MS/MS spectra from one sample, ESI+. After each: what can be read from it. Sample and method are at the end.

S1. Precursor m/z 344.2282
327.201[36] "C14H31O8+ (NH3 lost)"
133.086[42] "C6H13O3+"
129.102[29]
110.072[20]
89.060[62] "C4H9O2+"
86.097[63]
84.081[60]
84.045[23]
72.081[41]
70.066[100]
Interpretation: Ion formula C14H34NO8+; adduct and structure open. Class: Organooxygen compounds. This scan alone may not settle the call. Confidence 0.92. RT 127 s.

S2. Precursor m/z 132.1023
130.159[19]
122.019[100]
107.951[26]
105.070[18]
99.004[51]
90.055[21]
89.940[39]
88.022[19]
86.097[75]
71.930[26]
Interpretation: Ion C6H14NO2+, likely [M+H]+ of C6H13NO2; structure open. Much of the strong signal is not assigned to this ion. RT 127 s.

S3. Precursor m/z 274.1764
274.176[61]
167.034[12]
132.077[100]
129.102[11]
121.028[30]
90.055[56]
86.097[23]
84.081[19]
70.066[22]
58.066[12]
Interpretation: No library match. No confident formula. Fragments with one fitting formula: 129.102 C6H13N2O+, 90.055 C3H8NO2+, 86.097 C5H12N+, 84.081 C5H10N+, 70.066 C4H8N+, 58.066 C3H8N+. Possible markers: 86.097 (leucine or isoleucine immonium), 84.081 (lysine or pipecolate immonium), 70.066 (proline immonium). RT 128 s.

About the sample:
Organism: Mus musculus
MS platform: Q Exactive
Study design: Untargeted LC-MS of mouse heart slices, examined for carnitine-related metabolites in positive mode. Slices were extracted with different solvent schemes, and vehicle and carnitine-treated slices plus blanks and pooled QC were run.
Latitude and longitude as deposited: 35.19 N, 97.44 W
Material: heart slices
Extract: methanol-water (1:1)
Method: C8 column, positive mode, Q Exactive
Study: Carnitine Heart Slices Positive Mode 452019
